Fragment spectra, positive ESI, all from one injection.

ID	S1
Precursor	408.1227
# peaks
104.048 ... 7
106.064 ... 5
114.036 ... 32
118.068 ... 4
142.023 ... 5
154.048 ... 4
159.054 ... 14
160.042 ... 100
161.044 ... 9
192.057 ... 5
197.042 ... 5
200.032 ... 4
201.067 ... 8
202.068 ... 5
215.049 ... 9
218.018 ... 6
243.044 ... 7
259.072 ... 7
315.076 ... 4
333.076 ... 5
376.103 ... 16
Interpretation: Ion C18H22N3O6S+, likely [M+H]+ of C18H21N3O6S; structure open. This scan alone may not settle the call. Estimated probability 0.92. Retention time: 4.2 min.
Peaks: 104.048: C7H6N+; 106.064: C7H8N+; 114.036: C5H8NS+; 142.023: C4H4N3O3+; 154.048: C7H8NO3+; 159.054: C9H7N2O+; 160.042: C6H10NO2S+; 202.068: C12H12NS+; 333.076: C17H17O5S+ (CH5N3O lost)
Ranked candidates for C18H21N3O6S [M+H]+: COC(C(=O)NC(=O)NC1C(=O)N2C1SC(C)(C)C2C(=O)O)c1ccccc1 (in silico) 8%; COC(=O)NC(C(=O)NC1C(=O)N2C1SC(C)(C)C2C(=O)O)c1ccccc1 (in silico) 3%; other 89%

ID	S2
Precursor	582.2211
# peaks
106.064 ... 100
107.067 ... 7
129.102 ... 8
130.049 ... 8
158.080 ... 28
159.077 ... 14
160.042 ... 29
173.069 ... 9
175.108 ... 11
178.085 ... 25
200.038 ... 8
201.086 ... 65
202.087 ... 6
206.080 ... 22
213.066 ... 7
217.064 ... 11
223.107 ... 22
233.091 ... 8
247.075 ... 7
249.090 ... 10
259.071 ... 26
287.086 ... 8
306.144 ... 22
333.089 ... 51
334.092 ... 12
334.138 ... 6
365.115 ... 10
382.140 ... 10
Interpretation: Ion formula probably C25H36N5O9S+. Estimated probability 0.69. Retention time: 4.2 min.
Peaks: 106.064: C7H8N+; 129.102: C6H13N2O+; 130.049: C5H8NO3+; 158.080: C7H12NO3+; 159.077: C6H11N2O3+; 160.042: C6H10NO2S+; 175.108: C7H15N2O3+; 178.085: C10H12NO2+; 201.086: C8H13N2O4+; 206.080: C11H12NO3+; 223.107: C11H15N2O3+; 233.091: C12H13N2O3+

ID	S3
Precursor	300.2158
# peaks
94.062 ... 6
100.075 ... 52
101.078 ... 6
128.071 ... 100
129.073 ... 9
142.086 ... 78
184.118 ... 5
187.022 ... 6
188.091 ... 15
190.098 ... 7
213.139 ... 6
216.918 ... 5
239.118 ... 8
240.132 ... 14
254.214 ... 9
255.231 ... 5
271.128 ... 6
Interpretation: Tentative formulas, best first: C16H30NO4+ (score 0.48, explains 46%). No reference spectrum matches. Retention time: 4.5 min.

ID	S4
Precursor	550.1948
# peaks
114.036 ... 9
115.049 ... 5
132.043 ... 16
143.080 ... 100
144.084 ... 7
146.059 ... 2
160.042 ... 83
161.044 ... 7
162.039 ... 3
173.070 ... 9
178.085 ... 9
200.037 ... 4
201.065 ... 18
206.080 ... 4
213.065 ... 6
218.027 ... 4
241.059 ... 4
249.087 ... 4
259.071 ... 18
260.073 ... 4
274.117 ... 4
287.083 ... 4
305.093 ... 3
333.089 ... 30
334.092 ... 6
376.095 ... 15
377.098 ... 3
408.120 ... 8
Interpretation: [M+H]+ of C24H31N5O8S; a weak lead is CCN1CCN(C(=O)NC(C(=O)NC(C(=O)OC)C2NC(C(=O)O)C(C)(C)S2)c2ccccc2)C(=O)C1=O or something close to it. Likely class: Carboxylic acids and derivatives. Estimated probability 0.64. Retention time: 4.2 min.
Peaks: 114.036: C5H8NS+; 115.049: C4H7N2O2+; 132.043: C8H6NO+; 143.080: C6H11N2O2+; 160.042: C6H10NO2S+; 173.070: C10H9N2O+; 178.085: C10H12NO2+; 200.037: C8H10NO3S+; 206.080: C11H12NO3+
Ranked candidates for C24H31N5O8S [M+H]+: CCN1CCN(C(=O)NC(C(=O)NC(C(=O)OC)C2NC(C(=O)O)C(C)(C)S2)c2ccccc2)C(=O)C1=O 64%; other 36%

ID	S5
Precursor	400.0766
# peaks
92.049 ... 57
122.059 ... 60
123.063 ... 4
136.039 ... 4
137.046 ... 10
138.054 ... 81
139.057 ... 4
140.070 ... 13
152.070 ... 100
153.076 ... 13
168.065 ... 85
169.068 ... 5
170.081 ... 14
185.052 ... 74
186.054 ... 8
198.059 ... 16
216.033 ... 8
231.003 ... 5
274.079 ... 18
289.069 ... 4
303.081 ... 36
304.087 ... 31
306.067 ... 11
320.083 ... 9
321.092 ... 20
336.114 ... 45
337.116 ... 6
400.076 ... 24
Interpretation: Likely COc1ccnc(CS(=O)(=O)c2nc3ccc(OC(F)F)cc3[nH]2)c1OC (C16H15F2N3O5S, [M+H]+). Estimated probability 0.80. Retention time: 4.1 min.
Peaks: 122.059: C7H8NO+; 336.114: C16H16F2N3O3+ (O2S lost); 400.076: precursor
Ranked candidates for C16H15F2N3O5S [M+H]+: COc1ccnc(CS(=O)(=O)c2nc3ccc(OC(F)F)cc3[nH]2)c1OC 80%; other 20%

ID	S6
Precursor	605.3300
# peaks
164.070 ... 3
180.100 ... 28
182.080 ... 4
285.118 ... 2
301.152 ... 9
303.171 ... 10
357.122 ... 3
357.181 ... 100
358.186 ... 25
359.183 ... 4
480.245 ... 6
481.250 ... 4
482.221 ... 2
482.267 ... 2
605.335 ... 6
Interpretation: Ion C34H45N4O6+, likely [M+H]+ of C34H44N4O6; structure open. This scan alone may not settle the call. Estimated probability 0.73. Retention time: 4.5 min.
Peaks: 180.100: C10H14NO2+; 480.245: C27H34N3O5+ (C7H11NO lost); 481.250: C31H33N2O3+ (C3H12N2O3 lost)

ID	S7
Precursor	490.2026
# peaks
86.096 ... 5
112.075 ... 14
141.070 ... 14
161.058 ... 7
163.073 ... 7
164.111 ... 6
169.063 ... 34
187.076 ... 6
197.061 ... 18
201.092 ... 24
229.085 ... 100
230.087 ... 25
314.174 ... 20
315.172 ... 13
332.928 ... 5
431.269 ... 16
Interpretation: Ion formula probably C25H32NO9+. This scan alone may not settle the call. Estimated probability 0.72. Retention time: 4.4 min.
Peaks: 86.096: C5H12N+; 112.075: C6H10NO+; 141.070: C11H9+; 161.058: C10H9O2+; 163.073: C10H11O2+; 169.063: C12H9O+; 187.076: C12H11O2+; 197.061: C13H9O2+; 201.092: C13H13O2+; 229.085: C14H13O3+; 314.174: C19H24NO3+ (C6H8O6 lost); 315.172: C23H23O+ (C2H9NO8 lost)

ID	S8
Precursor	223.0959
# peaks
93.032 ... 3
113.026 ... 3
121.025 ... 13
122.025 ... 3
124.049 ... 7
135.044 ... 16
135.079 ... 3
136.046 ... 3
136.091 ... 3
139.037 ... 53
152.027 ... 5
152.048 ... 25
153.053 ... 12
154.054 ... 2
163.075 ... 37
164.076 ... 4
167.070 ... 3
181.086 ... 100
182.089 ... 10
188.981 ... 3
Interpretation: Composition C12H15O4+; not identified further. Estimated probability 1.00. Retention time: 4.6 min.
Peaks: 135.044: C8H7O2+ (C4H8O2 lost); 139.037: C7H7O3+ (C5H8O lost); 163.075: C10H11O2+ (C2H4O2 lost); 181.086: C10H13O3+ (C2H2O lost)
Ranked candidates for C12H16O5 [M+H-H2O]+: CMPF, CCCc1oc(CCC(=O)O)c(C(=O)O)c1C 30%; other 70%

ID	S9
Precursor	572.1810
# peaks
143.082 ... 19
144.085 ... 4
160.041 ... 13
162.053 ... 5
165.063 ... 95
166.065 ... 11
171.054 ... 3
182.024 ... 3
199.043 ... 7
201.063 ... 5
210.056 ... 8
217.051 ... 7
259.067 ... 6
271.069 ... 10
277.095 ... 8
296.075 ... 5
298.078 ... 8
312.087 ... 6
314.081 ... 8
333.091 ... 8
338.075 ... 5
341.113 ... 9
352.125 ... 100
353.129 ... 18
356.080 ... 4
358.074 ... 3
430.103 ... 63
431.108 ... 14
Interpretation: [M+Na]+ of C24H31N5O8S; a weak lead is CCN1CCN(C(=O)NC(C(=O)NC(C(=O)OC)C2NC(C(=O)O)C(C)(C)S2)c2ccccc2)C(=O)C1=O or something close to it. Estimated probability 0.56. Retention time: 4.2 min.
Ranked candidates for C24H31N5O8S [M+Na]+: CCN1CCN(C(=O)NC(C(=O)NC(C(=O)OC)C2NC(C(=O)O)C(C)(C)S2)c2ccccc2)C(=O)C1=O 56%; other 44%

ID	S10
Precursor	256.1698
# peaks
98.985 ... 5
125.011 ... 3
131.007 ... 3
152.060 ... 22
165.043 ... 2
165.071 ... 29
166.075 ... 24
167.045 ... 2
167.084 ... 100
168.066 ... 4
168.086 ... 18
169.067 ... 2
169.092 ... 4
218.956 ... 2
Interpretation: Tentative formulas, best first: C17H22NO+ (score 0.09, explains 22%). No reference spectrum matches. Retention time: 4.0 min.

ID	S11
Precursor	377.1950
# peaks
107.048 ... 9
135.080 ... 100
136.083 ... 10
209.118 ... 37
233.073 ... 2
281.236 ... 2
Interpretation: Likely Bisphenol A bis(2,3-dihydroxypropyl) ether, CC(C)(c1ccc(OCC(O)CO)cc1)c1ccc(OCC(O)CO)cc1 (C21H28O6, [M+H]+). Estimated probability 0.85. Retention time: 4.3 min.
Peaks: 107.048: C7H7O+; 135.080: C9H11O+; 209.118: C12H17O3+ (C9H12O3 lost)
Ranked candidates for C21H28O6 [M+H]+: Bisphenol A bis(2,3-dihydroxypropyl) ether, CC(C)(c1ccc(OCC(O)CO)cc1)c1ccc(OCC(O)CO)cc1 85%; other 15%

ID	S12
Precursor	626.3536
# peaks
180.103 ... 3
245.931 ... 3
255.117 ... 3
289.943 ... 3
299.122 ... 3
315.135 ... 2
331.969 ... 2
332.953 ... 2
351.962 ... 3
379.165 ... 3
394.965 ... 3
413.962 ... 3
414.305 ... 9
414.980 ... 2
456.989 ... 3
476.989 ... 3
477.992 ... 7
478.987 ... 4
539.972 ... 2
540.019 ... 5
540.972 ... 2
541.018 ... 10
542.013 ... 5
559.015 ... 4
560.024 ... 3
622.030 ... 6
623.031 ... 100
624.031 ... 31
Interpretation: Composition C32H52NO11+; not identified further. This scan alone may not settle the call. Some main peaks are unassigned, so the spectrum may be mixed. Retention time: 4.5 min.

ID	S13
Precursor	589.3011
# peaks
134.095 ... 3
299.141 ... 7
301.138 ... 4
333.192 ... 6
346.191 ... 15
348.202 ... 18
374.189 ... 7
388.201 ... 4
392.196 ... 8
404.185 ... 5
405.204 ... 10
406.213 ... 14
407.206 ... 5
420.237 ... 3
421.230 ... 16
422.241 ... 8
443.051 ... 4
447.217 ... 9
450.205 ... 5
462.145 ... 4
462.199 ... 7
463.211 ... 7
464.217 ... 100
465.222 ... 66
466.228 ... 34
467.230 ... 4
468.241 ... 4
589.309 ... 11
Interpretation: Ion C33H41N4O6+, likely [M+H]+ of C33H40N4O6; structure open. Estimated probability 0.84. Retention time: 4.6 min.
Peaks: 346.191: C22H24N3O+; 374.189: C23H24N3O2+; 422.241: C25H32N3O3+ (C8H9NO3 lost); 447.217: C28H31O5+ (C5H10N4O lost); 462.199: C26H28N3O5+ (C7H13NO lost); 463.211: C28H31O6+ (C5H10N4 lost); 465.222: C28H33O6+ (C5H8N4 lost); 466.228: C26H32N3O5+ (C7H9NO lost)
Ranked candidates for C33H40N4O6 [M+H]+: CC=C1C(=CC2=NC(=Cc3[nH]c(CC4NC(=O)C(CC)=C4C)c(C)c3CCC(=O)O)C(CCC(=O)O)=C2C)NC(=O)C1C (in silico) 13%; other 87%

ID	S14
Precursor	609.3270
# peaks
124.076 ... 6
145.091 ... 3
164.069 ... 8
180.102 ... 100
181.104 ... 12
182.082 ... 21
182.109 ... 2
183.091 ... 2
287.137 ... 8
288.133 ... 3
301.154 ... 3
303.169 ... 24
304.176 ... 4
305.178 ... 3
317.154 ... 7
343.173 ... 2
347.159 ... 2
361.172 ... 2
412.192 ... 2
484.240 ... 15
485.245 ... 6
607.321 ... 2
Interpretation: Ion C33H45N4O7+, likely [M+H]+ of C33H44N4O7; structure open. Estimated probability 0.85. Retention time: 4.5 min.
Peaks: 124.076: C7H10NO+; 164.069: C9H10NO2+; 180.102: C10H14NO2+; 182.082: C9H12NO3+; 303.169: C17H23N2O3+; 317.154: C22H21O2+; 484.240: C26H34N3O6+ (C7H11NO lost)
Ranked candidates for C33H44N4O7 [M+H]+: CCC1=C(C)C(Cc2[nH]c(Cc3[nH]c(CC4NC(=O)C(C)=C4CCO)c(C)c3CCC(=O)O)c(CCC(=O)O)c2C)NC1=O 30%; CC=C1C(=O)NC(Cc2[nH]c(Cc3[nH]c(=CC4NC(=O)C(C)C4CC)c(=CO)c3CCC(=O)O)c(CCC(=O)O)c2C)C1C 4%; CCC1C(=O)NC(Cc2[nH]c(Cc3[nH]c(C=C4NC(=O)C(C)C4CC)c(C)c3CCC(=O)O)c(CCC(=O)O)c2C)C1=CO 4%; other 62%

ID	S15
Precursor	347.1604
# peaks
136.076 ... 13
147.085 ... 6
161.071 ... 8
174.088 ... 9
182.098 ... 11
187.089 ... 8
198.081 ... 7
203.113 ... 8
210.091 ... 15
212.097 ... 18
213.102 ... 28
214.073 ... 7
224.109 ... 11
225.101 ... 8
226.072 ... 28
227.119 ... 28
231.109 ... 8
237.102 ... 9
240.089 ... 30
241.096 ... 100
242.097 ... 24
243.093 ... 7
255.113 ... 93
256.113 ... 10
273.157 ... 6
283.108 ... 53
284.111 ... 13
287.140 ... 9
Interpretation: Ion C18H23N2O5+, likely [M+H]+ of C18H22N2O5; structure open. Estimated probability 0.90. Retention time: 4.4 min.
Peaks: 136.076: C8H10NO+; 161.071: C9H9N2O+ (C9H14O4 lost); 182.098: C13H12N+ (C5H11NO5 lost); 210.091: C14H12NO+ (C4H11NO4 lost); 213.102: C13H13N2O+ (C5H10O4 lost); 225.101: C14H13N2O+ (C4H10O4 lost); 226.072: C10H12NO5+ (C8H11N lost); 227.119: C14H15N2O+ (C4H8O4 lost); 237.102: C15H13N2O+ (C3H10O4 lost); 241.096: C14H13N2O2+ (C4H10O3 lost); 243.093: C17H11N2+ (CH12O5 lost); 255.113: C15H15N2O2+ (C3H8O3 lost); 273.157: C16H21N2O2+ (C2H2O3 lost); 283.108: C16H15N2O3+ (C2H8O2 lost); 287.140: C16H19N2O3+ (C2H4O2 lost)

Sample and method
Sample origin: Homo sapiens
Acquired on: maXis
Material: plasma
Title: S aureus infection biomarkers
